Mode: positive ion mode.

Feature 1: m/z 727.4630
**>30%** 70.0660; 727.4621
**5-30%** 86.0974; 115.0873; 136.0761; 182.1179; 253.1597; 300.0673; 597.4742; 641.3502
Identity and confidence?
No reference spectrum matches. No formula scored well. Fragments with one fitting formula: 136.0761 C8H10NO+, 115.0873 C5H11N2O+. Commonly read as 136.0761 (tyrosine immonium), though other structures fit. It comes off at 1256 s.

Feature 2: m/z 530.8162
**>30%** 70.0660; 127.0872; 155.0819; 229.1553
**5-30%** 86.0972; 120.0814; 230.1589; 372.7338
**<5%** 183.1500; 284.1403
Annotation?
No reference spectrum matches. No formula scored well. Fragments with one fitting formula: 155.0819 C7H11N2O2+, 127.0872 C6H11N2O+, 120.0814 C8H10N+, 86.0972 C5H12N+. Commonly read as 86.0972 (leucine or isoleucine immonium), though other structures fit. It comes off at 1259 s.

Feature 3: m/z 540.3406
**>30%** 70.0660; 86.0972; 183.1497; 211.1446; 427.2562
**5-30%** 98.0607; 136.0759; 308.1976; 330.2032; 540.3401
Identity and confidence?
Tentatively CCC(C)C(N)C(=O)N1CCCC1C(=O)N1CCCC1C(=O)NC(CC(C)C)C(=O)NC(C(=O)O)C(C)O or a related isomer (C26H45N5O7, [M+H]+). (p = 0.52). It comes off at 1265 s.
Ranked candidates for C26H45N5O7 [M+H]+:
- CCC(C)C(N)C(=O)N1CCCC1C(=O)N1CCCC1C(=O)NC(CC(C)C)C(=O)NC(C(=O)O)C(C)O, p=0.28
- CCC(C)C(N)C(=O)N1CCCC1C(=O)N1CCCC1C(=O)NC(C(=O)NC(C(=O)O)C(C)O)C(C)CC (in silico), p=0.03
- CC(C)CC(N)C(=O)N1CCCC1C(=O)N1CCCC1C(=O)NC(CC(C)C)C(=O)NC(C(=O)O)C(C)O (in silico), p=0.03
- not listed, p=0.66
Peak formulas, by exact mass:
- 70.0660: C4H8N+
- 86.0972: C5H12N+
- 98.0607: C5H8NO+
- 136.0759: C8H10NO+
- 183.1497: C10H19N2O+
- 211.1446: C11H19N2O2+
- 308.1976: C16H26N3O3+
- 330.2032: C15H28N3O5+
- 427.2562: C20H35N4O6+
- 540.3401: C26H46N5O7+ precursor

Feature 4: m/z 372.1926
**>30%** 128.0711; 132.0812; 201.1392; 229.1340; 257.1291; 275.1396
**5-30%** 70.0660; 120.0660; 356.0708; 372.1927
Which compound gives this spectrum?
C20H26N3O4+; most likely C20H25N3O4 as [M+H]+. No structure assigned. Likely class: Carboxylic acids and derivatives. (p = 0.86). It comes off at 1265 s.
Ranked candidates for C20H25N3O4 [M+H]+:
- O=C(O)C1CCCN1C(=O)C(Cc1ccccc1)N1CN2CCCC2C1=O (in silico), p=0.10
- not listed, p=0.90
Peak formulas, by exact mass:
- 70.0660: C4H8N+
- 120.0660: C4H10NO3+
- 128.0711: C6H10NO2+
- 132.0812: C9H10N+
- 201.1392: C13H17N2+
- 229.1340: C14H17N2O+
- 257.1291: C15H17N2O2+
- 275.1396: C15H19N2O3+ (C5H7NO lost)
- 372.1927: C20H26N3O4+ precursor

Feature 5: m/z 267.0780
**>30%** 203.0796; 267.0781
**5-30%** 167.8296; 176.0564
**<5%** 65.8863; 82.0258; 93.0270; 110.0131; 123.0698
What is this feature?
Ion formula probably C10H16N2NaO3S+. (p = 0.51). It comes off at 1265 s.
Peak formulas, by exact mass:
- 82.0258: C2H5NNaO+
- 203.0796: C9H12N2NaO2+ (CH4OS lost)
- 267.0781: C10H16N2NaO3S+ precursor

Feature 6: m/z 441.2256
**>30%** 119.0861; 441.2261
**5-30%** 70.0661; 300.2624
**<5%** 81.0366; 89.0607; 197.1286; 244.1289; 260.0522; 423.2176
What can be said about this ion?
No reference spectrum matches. Ranked ion formulas (unconfirmed): C21H33N2O8+, score 0.09. Fragments with one fitting formula: 119.0861 C9H11+. It comes off at 1265 s.

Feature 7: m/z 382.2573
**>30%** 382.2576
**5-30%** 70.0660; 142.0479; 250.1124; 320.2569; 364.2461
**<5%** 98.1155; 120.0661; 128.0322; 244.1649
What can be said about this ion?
Ion formula probably C19H37NNaO5+. (p = 0.84). It comes off at 1266 s.
Peak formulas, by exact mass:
- 70.0660: C4H8N+
- 120.0661: C4H10NO3+
- 128.0322: C3H7NNaO3+
- 142.0479: C4H9NNaO3+
- 320.2569: C18H35NNaO2+ (CH2O3 lost)
- 364.2461: C19H35NNaO4+ (H2O lost)
- 382.2576: C19H37NNaO5+ precursor

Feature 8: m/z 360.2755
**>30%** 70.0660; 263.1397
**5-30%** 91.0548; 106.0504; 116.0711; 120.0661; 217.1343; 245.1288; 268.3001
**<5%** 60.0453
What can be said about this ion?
Ion formula probably C19H38NO5+. Another ion of the same compound would help confirm this. (p = 0.82). It comes off at 1267 s.
Peak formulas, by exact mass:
- 60.0453: C2H6NO+
- 70.0660: C4H8N+
- 91.0548: C7H7+
- 106.0504: C3H8NO3+
- 116.0711: C5H10NO2+
- 120.0661: C4H10NO3+

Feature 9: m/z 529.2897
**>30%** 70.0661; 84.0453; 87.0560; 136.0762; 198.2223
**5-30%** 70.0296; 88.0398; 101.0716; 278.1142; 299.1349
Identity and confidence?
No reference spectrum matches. No formula scored well. Fragments with one fitting formula: 136.0762 C8H10NO+, 101.0716 C4H9N2O+, 88.0398 C3H6NO2+, 87.0560 C3H7N2O+. Commonly read as 136.0762 (tyrosine immonium), though other structures fit. It comes off at 1269 s.

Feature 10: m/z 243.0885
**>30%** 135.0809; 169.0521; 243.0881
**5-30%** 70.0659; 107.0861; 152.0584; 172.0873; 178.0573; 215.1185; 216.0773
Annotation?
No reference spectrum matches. No formula scored well. Mass differences fit HCN to 216.0773. Fragments with one fitting formula: 172.0873 C10H10N3+, 169.0521 C9H5N4+, 135.0809 C9H11O+, 107.0861 C8H11+. It comes off at 1269 s.

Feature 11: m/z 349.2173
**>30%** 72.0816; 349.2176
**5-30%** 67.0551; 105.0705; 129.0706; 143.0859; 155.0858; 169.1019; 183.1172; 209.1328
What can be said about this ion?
Ion formula probably C24H29O2+. (p = 0.86). It comes off at 1271 s.
Peak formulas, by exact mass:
- 67.0551: C5H7+
- 105.0705: C8H9+
- 129.0706: C10H9+
- 143.0859: C11H11+
- 155.0858: C12H11+
- 169.1019: C13H13+
- 183.1172: C14H15+
- 209.1328: C16H17+
- 349.2176: C24H29O2+ precursor

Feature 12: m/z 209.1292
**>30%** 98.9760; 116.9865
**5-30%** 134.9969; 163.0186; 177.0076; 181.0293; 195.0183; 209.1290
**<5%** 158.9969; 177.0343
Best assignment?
Ion formula probably C11H17N2O2+. The call may need more than this one scan. Some main peaks are unassigned, so the spectrum may be mixed. It comes off at 1277 s.

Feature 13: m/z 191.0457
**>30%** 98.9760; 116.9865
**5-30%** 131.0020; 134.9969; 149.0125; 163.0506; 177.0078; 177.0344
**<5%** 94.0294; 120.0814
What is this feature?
Probably not a sample metabolite as such: calcium adduct ion, CaC3H11N4O3+. (p = 0.58). It comes off at 1291 s.

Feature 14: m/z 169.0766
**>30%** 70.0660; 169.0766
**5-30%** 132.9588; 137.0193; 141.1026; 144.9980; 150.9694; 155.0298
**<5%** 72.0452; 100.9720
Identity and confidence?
Ion formula probably C11H9N2+. The call may need more than this one scan. It comes off at 1307 s.

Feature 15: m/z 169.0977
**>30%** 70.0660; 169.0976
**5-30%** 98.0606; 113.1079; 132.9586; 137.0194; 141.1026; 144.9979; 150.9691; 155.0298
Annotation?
C8H13N2O2+; most likely C8H12N2O2 as [M+H]+. No structure assigned. (p = 0.79). It comes off at 1326 s.
Ranked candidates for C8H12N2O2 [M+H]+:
- Cyclo(-Ala-Pro), CC1N=C(O)C2CCCN2C1=O, p=0.45
- not listed, p=0.55
Peak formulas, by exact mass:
- 70.0660: C4H8N+ (C4H5NO2 lost)
- 98.0606: C5H8NO+ (C3H5NO lost)
- 113.1079: C6H13N2+ (C2O2 lost)
- 141.1026: C7H13N2O+ (CO lost)
- 169.0976: C8H13N2O2+ precursor

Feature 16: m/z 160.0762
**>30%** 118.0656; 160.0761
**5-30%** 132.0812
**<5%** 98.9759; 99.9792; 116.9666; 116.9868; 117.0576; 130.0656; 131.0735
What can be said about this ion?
Likely Indole-3-acetaldehyde, O=CCc1c[nH]c2ccccc12 or a close isomer (C10H9NO, [M+H]+). (p = 0.74). It comes off at 1326 s.
Ranked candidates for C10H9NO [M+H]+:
- Indole-3-acetaldehyde, O=CCc1c[nH]c2ccccc12, p=0.38
- not listed, p=0.62
Peak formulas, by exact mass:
- 118.0656: C8H8N+ (C2H2O lost)
- 130.0656: C9H8N+ (CH2O lost)
- 132.0812: C9H10N+ (CO lost)
- 160.0761: C10H10NO+ precursor

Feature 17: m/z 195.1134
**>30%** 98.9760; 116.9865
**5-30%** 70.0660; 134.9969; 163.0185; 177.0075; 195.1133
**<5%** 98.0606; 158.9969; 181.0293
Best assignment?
Ion formula probably C10H15N2O2+. Some main peaks are unassigned, so the spectrum may be mixed. It comes off at 1352 s.

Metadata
Species: Bacillus amyloliquefaciens
Acquired on: Q Exactive
Study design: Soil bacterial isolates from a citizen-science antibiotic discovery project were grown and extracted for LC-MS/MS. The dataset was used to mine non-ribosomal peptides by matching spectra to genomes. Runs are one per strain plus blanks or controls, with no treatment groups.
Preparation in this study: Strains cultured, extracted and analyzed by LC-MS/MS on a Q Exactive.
Sample metadata: strain: GZYCT-4
Title: Tiny Earth JGI strains Batch 1
